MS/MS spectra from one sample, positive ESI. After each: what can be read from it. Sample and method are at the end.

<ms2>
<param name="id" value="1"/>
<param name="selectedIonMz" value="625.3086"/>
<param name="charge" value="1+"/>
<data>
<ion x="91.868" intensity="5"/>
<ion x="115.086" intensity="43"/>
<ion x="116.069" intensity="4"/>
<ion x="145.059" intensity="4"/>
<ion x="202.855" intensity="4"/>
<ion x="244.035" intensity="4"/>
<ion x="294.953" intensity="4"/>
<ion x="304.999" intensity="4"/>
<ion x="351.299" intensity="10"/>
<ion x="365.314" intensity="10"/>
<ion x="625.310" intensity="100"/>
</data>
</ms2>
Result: The ion is C34H50KO8+. This ion alone may not settle the call. RT 6.0 min.

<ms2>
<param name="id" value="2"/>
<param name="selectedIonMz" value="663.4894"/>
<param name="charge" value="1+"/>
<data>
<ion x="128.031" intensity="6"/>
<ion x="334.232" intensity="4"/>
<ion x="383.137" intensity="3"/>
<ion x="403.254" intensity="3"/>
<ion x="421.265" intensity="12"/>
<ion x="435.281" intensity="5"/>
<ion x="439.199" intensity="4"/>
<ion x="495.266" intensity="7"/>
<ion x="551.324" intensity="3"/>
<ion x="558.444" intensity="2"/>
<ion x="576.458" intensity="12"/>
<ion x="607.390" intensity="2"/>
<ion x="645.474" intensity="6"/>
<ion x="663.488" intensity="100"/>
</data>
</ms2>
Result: Tentatively Topostin D (D640), CCCCCCCCCCCCCC(CC(=O)NCC(=O)NC(CO)C(=O)O)OC(=O)CCCCCCCCCCCC(C)C or a related isomer (C36H68N2O7, [M+Na]+). This scan alone may not settle the call. RT 6.0 min.
Ranked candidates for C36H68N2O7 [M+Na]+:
- CC(C)CCCCCCCCCCCC(=O)OC(CCCCCCCCCCC(C)C)CC(=O)NCC(=O)NC(CO)C(=O)O (0.16)
- CC(C)CCCCCCCCCCCC(CC(=O)NCC(=O)NC(CO)C(=O)O)OC(=O)CCCCCCCCCCC(C)C (in silico) (0.09)
- CCCCCCCCCCCCCC(=O)OC(CCCCCCCC)CCCCCCCC(=O)NCC(=O)NC(CO)C(=O)O (0.06)
- Topostin D (D640), CCCCCCCCCCCCCC(CC(=O)NCC(=O)NC(CO)C(=O)O)OC(=O)CCCCCCCCCCCC(C)C (0.03)
- not listed (0.66)

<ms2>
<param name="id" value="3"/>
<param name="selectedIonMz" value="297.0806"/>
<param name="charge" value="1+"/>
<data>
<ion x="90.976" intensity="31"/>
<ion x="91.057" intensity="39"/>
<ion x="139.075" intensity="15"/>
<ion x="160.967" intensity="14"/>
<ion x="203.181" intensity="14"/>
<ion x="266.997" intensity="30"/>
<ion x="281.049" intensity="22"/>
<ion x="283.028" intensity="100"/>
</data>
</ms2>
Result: Reads as iron adduct ion (FeC10H25O4S+). RT 6.2 min.

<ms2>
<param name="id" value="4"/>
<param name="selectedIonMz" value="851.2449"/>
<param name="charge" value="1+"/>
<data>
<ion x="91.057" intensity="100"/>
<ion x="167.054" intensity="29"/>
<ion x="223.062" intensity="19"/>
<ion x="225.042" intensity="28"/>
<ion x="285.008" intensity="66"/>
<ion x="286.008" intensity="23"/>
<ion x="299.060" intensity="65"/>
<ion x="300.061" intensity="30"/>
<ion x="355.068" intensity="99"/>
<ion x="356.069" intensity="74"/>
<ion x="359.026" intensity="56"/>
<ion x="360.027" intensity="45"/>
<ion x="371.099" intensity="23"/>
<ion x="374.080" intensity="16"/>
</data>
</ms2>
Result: Likely siloxane background ion. RT 6.3 min.

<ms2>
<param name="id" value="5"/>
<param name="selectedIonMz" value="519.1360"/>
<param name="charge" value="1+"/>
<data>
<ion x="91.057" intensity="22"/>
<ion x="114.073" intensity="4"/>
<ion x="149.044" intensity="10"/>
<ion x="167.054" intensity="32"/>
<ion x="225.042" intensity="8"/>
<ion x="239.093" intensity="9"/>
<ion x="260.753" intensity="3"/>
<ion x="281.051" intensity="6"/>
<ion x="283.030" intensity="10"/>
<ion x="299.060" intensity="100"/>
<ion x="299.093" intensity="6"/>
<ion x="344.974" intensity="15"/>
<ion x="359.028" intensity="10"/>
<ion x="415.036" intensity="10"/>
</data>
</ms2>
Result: Likely siloxane background ion. RT 6.3 min.

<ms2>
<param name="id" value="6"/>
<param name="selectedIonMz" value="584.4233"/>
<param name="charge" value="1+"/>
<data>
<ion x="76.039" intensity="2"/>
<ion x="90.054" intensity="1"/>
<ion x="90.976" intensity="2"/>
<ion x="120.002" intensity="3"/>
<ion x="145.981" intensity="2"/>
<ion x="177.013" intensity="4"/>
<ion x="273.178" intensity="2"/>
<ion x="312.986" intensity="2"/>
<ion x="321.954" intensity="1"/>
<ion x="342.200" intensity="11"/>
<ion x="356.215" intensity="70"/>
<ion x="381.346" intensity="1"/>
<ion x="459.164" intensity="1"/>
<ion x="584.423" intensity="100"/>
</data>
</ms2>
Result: Ranked ion formulas (unconfirmed): C31H58N3O7+ (score 0.12, explains 68%). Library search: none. RT 6.5 min.

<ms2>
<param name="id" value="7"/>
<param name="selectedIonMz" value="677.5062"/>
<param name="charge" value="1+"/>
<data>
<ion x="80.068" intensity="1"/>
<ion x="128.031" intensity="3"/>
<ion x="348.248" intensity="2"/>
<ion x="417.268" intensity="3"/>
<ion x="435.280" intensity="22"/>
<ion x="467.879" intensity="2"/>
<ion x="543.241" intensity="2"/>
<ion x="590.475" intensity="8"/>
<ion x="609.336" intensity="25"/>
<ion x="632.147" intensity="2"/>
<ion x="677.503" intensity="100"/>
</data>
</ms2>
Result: Ion formula probably C37H70N2NaO7+. This scan alone may not settle the call. RT 6.6 min.
Ranked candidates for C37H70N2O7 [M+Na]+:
- CC(C)CCCCCCCCCCCC(=O)OC(CCCCCCCCCCCC(C)C)CC(=O)NCC(=O)NC(CO)C(=O)O (0.30)
- NAGlySer 15:0/17:0, CCCCCCCCCCCCCCC(=O)OC(CCCCCCCC)CCCCCCCC(=O)NCC(=O)NC(CO)C(=O)O (0.04)
- CCCC(C)CCCCCCCCCC(CC(=O)NCC(=O)NC(CO)C(=O)O)OC(=O)CCCCCCCCCCCC(C)C (0.03)
- not listed (0.63)

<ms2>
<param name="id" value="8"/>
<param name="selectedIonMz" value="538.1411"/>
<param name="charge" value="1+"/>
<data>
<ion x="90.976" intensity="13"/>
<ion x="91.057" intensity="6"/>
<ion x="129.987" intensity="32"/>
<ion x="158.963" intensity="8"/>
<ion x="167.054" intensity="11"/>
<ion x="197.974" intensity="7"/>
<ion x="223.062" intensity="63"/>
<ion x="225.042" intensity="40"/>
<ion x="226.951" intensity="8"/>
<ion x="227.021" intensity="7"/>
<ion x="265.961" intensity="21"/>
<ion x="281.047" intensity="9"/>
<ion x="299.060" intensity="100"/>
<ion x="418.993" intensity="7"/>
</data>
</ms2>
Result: Likely siloxane background ion. RT 6.9 min.

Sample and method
Instrument: Q Exactive
Sample: run type: blank
Data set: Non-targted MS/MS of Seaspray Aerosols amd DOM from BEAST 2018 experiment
